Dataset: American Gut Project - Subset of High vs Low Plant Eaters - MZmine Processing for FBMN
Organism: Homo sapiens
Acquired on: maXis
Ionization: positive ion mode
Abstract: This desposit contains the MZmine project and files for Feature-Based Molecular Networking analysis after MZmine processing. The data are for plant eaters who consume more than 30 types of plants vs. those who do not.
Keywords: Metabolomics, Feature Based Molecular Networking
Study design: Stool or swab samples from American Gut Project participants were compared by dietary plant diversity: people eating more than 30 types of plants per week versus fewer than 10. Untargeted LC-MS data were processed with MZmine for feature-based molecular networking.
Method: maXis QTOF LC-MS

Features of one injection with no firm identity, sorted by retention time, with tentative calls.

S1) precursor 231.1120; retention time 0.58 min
Mz 158.0958 | y 100 | ion C11H12N+
Mz 231.1118 | y 45 | ion C13H15N2O2+ (precursor)
Mz 214.0862 | y 31 | ion C13H12NO2+
Mz 168.0803 | y 25 | ion C12H10N+
Mz 188.0712 | y 24 | ion C11H10NO2+
Mz 143.0733 | y 20 | ion C10H9N+•
Mz 130.0663 | y 11
Mz 169.0833 | y 9
Mz 159.1008 | y 9
Mz 185.1049 | y 8
Mz 146.0620 | y 8
Mz 144.0798 | y 7 | ion C10H10N+
Mz 102.0588 | y 6
Mz 157.0844 | y 6
Mz 156.0847 | y 6
Mz 172.0761 | y 5 | ion C11H10NO+
Mz 154.0673 | y 4
Mz 170.0866 | y 4
Mz 145.0831 | y 4
Mz 133.0836 | y 4
Mz 135.1074 | y 3
Mz 119.0730 | y 3
Mz 155.0694 | y 3
Mz 117.0565 | y 3
Mz 158.0405 | y 3
Mz 84.0788 | y 3
Mz 166.1129 | y 3
Mz 204.9665 | y 3
Mz 141.0714 | y 2
Mz 174.9965 | y 2
Mz 132.0881 | y 2
Mz 222.1302 | y 2
Mz 183.0947 | y 2
Mz 185.0368 | y 2
Mz 215.0930 | y 2
Mz 85.9711 | y 2
-> Likely Tetrahydroharman-3-carboxylic acid, CC1NC(C(=O)O)Cc2c1[nH]c1ccccc21 or a close isomer (C13H14N2O2, [M+H]+). Class: Harmala alkaloids.
Chance of each structure for C13H14N2O2 [M+H]+: Tetrahydroharman-3-carboxylic acid, CC1NC(C(=O)O)Cc2c1[nH]c1ccccc21, p=0.36; not listed, p=0.64

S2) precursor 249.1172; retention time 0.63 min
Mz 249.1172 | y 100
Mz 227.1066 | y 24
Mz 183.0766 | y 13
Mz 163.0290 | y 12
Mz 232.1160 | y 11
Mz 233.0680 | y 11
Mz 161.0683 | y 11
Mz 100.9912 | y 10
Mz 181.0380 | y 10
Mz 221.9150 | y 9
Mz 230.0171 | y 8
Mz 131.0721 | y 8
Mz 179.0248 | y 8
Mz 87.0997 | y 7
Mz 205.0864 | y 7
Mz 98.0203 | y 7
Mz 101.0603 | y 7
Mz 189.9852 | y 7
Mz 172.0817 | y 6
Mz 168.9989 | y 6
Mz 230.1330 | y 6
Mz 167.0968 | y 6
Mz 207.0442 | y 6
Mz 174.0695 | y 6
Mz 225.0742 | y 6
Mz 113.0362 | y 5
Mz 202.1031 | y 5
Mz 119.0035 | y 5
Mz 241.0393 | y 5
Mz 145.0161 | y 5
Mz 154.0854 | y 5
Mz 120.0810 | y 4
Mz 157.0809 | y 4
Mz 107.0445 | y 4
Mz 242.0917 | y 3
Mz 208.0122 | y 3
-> Low-mass fragments fit 120.0810 C8H10N+, 101.0603 C5H9O2+. Often a marker: 120.0810 (phenylalanine immonium); isomers are possible. No confident formula. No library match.

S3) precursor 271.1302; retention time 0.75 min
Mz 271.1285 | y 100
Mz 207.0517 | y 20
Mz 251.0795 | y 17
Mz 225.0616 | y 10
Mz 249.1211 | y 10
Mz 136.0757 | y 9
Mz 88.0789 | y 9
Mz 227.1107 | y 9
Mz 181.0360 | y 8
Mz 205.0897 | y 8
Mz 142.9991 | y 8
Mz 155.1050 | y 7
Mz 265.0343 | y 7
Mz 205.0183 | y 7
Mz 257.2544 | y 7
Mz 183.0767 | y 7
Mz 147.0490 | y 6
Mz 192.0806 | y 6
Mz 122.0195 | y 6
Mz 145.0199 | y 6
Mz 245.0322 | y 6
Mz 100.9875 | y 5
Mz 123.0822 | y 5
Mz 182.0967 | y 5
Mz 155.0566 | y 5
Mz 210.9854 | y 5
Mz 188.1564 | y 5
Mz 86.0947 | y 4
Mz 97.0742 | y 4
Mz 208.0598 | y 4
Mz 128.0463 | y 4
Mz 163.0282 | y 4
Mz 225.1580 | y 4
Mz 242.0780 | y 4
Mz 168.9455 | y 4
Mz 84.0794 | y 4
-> Low-mass fragments fit 136.0757 C8H10NO+, 84.0794 C5H10N+. Often a marker: 136.0757 (tyrosine immonium), 84.0794 (lysine or pipecolate immonium); isomers are possible. No confident formula. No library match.

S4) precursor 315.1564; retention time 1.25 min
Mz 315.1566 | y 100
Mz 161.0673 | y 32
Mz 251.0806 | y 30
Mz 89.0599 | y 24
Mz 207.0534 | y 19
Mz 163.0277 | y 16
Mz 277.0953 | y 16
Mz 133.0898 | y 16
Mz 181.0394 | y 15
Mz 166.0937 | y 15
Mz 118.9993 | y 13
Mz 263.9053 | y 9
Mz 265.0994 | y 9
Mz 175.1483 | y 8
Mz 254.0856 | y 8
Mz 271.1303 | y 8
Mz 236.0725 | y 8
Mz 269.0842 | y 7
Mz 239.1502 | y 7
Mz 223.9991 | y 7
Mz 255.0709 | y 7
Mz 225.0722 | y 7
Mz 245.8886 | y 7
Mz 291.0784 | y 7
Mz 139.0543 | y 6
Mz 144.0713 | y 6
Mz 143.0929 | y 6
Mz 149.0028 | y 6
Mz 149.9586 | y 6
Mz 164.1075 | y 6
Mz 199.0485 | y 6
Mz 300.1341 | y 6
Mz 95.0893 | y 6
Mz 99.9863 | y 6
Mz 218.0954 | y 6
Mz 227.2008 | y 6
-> Low-mass fragments fit 164.1075 C10H14NO+, 89.0599 C4H9O2+. Often a marker: 89.0599 (polyethylene glycol unit); isomers are possible. No confident formula. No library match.

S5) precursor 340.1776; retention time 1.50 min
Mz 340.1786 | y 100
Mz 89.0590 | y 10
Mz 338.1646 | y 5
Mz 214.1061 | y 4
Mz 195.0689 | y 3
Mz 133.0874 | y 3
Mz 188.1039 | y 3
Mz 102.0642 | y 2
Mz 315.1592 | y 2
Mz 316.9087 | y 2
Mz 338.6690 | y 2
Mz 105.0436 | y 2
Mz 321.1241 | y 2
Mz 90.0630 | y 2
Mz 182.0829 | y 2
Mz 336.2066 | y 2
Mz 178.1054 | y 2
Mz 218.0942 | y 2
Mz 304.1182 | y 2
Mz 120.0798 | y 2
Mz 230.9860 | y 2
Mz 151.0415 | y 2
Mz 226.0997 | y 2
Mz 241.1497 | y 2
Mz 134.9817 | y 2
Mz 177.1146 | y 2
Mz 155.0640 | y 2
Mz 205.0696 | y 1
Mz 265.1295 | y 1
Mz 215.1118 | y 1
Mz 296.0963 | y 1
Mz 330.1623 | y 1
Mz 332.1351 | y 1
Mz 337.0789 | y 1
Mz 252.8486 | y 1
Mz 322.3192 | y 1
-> Low-mass fragments fit 120.0798 C8H10N+, 105.0436 C6H5N2+, 89.0590 C4H9O2+. Often a marker: 120.0798 (phenylalanine immonium), 89.0590 (polyethylene glycol unit); isomers are possible. No confident formula. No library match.

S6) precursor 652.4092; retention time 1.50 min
Mz 652.4091 | y 100 | ion C28H62NO15+ (precursor)
Mz 635.3870 | y 97
Mz 89.0588 | y 92 | ion C4H9O2+
Mz 133.0853 | y 89 | ion C6H13O3+
Mz 177.1146 | y 46 | ion C11H15NO+•
Mz 134.0872 | y 27
Mz 221.1367 | y 25 | ion C10H21O5+
Mz 636.3904 | y 24
Mz 175.0926 | y 15
Mz 87.0455 | y 14
Mz 309.1887 | y 10 | ion C14H29O7+
Mz 103.0353 | y 9
Mz 637.4213 | y 9
Mz 311.1727 | y 8
Mz 435.3510 | y 8
Mz 91.0729 | y 7
Mz 591.3592 | y 7 | ion C26H55O14+
Mz 263.1468 | y 7 | ion C12H23O6+
Mz 573.9155 | y 7
Mz 191.0412 | y 7
Mz 394.9280 | y 6
Mz 635.2996 | y 6
Mz 649.3745 | y 6
Mz 135.0995 | y 6
Mz 265.1696 | y 6
Mz 112.0389 | y 5
Mz 328.2233 | y 5
Mz 158.0340 | y 5
Mz 235.1201 | y 5
Mz 438.9879 | y 5
Mz 237.1350 | y 5
Mz 301.0344 | y 5
Mz 490.9609 | y 5
Mz 510.1099 | y 5
Mz 104.9991 | y 4
Mz 397.2443 | y 4
-> Ion formula C28H62NO15+; adduct and structure open.

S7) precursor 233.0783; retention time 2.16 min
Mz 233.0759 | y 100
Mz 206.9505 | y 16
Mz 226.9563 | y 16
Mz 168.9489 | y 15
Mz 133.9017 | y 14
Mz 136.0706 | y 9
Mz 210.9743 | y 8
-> Best ion formula, uncertain: C11H14NaO4+. This ion alone may not settle the call.

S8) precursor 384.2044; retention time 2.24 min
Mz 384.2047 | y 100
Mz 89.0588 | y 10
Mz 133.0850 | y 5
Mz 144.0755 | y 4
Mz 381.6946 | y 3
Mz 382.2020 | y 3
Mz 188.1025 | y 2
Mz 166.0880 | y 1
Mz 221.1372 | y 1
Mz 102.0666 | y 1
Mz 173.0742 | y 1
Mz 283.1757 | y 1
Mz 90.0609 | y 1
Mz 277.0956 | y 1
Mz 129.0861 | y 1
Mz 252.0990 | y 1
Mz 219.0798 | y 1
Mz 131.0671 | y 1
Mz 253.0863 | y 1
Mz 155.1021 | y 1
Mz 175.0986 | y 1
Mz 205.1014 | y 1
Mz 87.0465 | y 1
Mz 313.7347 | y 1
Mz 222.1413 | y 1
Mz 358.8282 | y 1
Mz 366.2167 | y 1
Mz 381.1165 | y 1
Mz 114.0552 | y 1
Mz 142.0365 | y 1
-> Low-mass fragments fit 144.0755 C5H10N3O2+, 114.0552 C5H8NO2+, 89.0588 C4H9O2+. Often a marker: 89.0588 (polyethylene glycol unit); isomers are possible. No confident formula. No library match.

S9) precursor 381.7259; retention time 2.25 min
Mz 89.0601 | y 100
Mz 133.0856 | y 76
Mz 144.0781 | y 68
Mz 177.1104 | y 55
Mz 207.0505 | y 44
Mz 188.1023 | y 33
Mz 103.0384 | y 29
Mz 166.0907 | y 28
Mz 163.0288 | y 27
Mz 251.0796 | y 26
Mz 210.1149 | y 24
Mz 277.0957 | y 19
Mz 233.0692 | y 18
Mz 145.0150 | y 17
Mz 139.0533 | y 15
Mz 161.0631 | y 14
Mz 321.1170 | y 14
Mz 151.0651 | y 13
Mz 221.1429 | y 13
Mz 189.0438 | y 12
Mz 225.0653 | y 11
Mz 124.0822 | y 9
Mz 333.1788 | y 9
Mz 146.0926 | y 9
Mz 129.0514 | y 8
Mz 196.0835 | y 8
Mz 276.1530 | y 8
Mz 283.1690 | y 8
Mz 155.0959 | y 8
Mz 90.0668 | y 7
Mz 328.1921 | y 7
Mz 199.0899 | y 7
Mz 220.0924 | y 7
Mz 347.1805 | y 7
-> Low-mass fragments fit 103.0384 C4H7O3+, 89.0601 C4H9O2+. Often a marker: 89.0601 (polyethylene glycol unit); isomers are possible. No confident formula. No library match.

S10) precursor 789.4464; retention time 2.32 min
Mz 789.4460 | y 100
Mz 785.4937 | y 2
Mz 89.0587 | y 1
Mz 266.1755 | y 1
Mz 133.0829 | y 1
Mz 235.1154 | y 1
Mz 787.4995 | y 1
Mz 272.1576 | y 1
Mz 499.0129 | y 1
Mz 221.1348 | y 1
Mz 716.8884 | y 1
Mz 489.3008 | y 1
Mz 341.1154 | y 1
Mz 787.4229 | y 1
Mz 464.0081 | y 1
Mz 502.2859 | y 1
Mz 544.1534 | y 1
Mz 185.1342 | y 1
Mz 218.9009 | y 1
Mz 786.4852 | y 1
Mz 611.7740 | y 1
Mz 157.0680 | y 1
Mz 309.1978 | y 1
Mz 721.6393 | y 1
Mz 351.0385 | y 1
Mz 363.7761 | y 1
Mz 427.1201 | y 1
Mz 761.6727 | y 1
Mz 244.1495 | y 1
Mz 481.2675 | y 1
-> Best ion formula, uncertain: C34H70NaO18+. This ion alone may not settle the call.

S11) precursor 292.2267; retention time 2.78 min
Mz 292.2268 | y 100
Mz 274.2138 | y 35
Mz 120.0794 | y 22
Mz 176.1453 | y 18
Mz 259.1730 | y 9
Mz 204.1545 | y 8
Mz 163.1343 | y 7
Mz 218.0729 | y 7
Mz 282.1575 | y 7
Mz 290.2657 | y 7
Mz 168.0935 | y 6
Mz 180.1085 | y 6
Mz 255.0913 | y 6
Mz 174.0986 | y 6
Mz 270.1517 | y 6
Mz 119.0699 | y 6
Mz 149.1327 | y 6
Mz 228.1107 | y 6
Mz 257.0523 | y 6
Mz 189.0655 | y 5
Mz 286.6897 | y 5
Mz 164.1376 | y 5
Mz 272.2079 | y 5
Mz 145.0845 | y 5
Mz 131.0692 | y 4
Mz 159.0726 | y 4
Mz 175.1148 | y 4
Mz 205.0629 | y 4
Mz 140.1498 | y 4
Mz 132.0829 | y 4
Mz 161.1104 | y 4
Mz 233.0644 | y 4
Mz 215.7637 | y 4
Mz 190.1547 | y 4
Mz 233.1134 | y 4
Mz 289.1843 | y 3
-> Ion formula C18H30NO2+; adduct and structure open.

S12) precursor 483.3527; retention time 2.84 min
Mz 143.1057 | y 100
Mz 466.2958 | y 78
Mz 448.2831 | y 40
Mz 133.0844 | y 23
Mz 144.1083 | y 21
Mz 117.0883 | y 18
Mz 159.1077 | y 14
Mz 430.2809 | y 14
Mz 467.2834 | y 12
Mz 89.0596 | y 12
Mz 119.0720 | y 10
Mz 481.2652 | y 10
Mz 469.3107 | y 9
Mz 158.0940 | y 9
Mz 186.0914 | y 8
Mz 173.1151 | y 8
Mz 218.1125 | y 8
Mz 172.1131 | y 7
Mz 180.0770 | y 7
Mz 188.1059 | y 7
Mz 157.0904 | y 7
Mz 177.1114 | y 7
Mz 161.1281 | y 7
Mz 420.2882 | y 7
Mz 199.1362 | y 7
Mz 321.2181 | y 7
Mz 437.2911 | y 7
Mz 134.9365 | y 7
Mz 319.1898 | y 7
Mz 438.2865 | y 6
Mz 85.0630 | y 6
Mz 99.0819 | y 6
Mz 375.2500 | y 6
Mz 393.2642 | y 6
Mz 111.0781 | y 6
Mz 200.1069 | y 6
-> Best ion formula, uncertain: C24H51O9+. This scan alone may not settle the call. Some main peaks are unassigned, so the spectrum may be mixed.

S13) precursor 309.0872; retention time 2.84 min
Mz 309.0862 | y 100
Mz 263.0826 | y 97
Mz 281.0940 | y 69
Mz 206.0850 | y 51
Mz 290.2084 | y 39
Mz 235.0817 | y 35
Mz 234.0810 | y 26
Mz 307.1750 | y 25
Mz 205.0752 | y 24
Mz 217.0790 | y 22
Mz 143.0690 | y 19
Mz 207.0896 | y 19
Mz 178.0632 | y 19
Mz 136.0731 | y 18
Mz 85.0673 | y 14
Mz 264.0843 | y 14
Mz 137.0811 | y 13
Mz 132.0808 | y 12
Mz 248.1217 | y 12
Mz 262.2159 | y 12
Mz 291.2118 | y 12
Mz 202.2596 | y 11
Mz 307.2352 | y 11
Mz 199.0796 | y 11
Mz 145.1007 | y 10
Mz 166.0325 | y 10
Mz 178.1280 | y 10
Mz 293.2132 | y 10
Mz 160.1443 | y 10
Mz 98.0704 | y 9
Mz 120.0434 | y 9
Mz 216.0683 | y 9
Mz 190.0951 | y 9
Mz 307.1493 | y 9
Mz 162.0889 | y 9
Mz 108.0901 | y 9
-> Ion formula C17H13N2O4+; adduct and structure open. This scan alone may not settle the call.

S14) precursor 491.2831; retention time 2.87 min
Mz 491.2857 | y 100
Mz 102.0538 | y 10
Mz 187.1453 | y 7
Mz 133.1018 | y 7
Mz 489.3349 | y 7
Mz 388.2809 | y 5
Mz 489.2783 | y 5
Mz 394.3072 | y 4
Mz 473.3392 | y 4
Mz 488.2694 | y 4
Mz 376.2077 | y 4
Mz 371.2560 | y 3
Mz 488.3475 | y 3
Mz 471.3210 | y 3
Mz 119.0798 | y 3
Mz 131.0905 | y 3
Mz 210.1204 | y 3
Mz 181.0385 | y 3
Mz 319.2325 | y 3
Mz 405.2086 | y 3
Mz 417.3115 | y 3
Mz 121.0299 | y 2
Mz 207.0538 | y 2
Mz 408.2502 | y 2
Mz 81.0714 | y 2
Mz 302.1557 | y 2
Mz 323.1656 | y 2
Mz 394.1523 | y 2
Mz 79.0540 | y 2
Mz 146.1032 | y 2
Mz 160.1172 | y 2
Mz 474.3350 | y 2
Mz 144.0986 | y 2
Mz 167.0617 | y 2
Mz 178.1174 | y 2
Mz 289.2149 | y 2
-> Low-mass fragments fit 133.1018 C10H13+, 102.0538 C4H8NO2+, 79.0540 C6H7+. No confident formula. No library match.

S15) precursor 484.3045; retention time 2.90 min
Mz 484.3048 | y 100 | ion C29H42NO5+ (precursor)
Mz 466.2935 | y 39 | ion C29H40NO4+
Mz 448.2853 | y 16 | ion C29H38NO3+
Mz 482.3165 | y 11
Mz 359.1431 | y 7
Mz 137.0958 | y 7 | ion C9H13O+
Mz 467.2873 | y 7
Mz 468.3094 | y 6
Mz 430.2741 | y 5 | ion C29H36NO2+
Mz 421.2699 | y 5 | ion C28H37O3+
Mz 203.0851 | y 5 | ion C16H11+
Mz 159.1019 | y 5 | ion C8H15O3+
Mz 188.1032 | y 5
Mz 439.3058 | y 4 | ion C28H41NO3+•
Mz 161.1314 | y 4 | ion C12H17+
Mz 185.1314 | y 4 | ion C14H17+
Mz 119.0860 | y 4 | ion C9H11+
Mz 199.1348 | y 4 | ion C14H17N+•
Mz 390.6656 | y 4
Mz 89.0569 | y 4
Mz 164.1064 | y 4 | ion C10H14NO+
Mz 253.2124 | y 4
Mz 350.2453 | y 4 | ion C24H32NO+
Mz 215.1253 | y 4
Mz 235.1403 | y 4
Mz 389.2870 | y 4
Mz 116.0700 | y 4 | ion C5H10NO2+
Mz 135.0780 | y 4
Mz 350.2135 | y 3
Mz 482.2283 | y 3
Mz 151.1061 | y 3
Mz 335.1854 | y 3 | ion C19H27O5+
Mz 383.3286 | y 3
Mz 388.2800 | y 3
Mz 449.2884 | y 3
Mz 83.0883 | y 3
-> Best ion formula, uncertain: C29H42NO5+.
Chance of each structure for C29H41NO5 [M+H]+: norzoanthamine, C=C1CC(O)C2CC(=O)C3C(C)(CC45OC(=O)CC3(C)C4(C)CCC34CC(C)CC(CN35)O4)C2C1, p=0.08; CC1CC(=O)C2CC(=O)C3C(C)(CC45OC(=O)CC3(C)C4(C)CCC34CC(C)CC(CN35)O4)C2C1 (in silico), p=0.04; not listed, p=0.88

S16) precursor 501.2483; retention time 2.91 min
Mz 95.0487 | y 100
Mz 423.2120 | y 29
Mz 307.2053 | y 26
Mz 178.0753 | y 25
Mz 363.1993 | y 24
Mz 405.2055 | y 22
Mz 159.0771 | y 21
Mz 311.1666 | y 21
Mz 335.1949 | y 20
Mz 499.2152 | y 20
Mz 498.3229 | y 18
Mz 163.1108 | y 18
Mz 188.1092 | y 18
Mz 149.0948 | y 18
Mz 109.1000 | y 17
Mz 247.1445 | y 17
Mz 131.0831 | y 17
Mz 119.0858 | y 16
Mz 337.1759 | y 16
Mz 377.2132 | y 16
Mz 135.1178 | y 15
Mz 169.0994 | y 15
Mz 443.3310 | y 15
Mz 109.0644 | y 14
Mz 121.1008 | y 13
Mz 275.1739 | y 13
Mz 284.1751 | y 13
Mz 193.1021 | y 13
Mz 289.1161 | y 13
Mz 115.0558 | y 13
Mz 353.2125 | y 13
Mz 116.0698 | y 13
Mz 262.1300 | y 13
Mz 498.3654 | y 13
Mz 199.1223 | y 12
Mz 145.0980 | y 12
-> Best ion formula, uncertain: C28H37O8+.
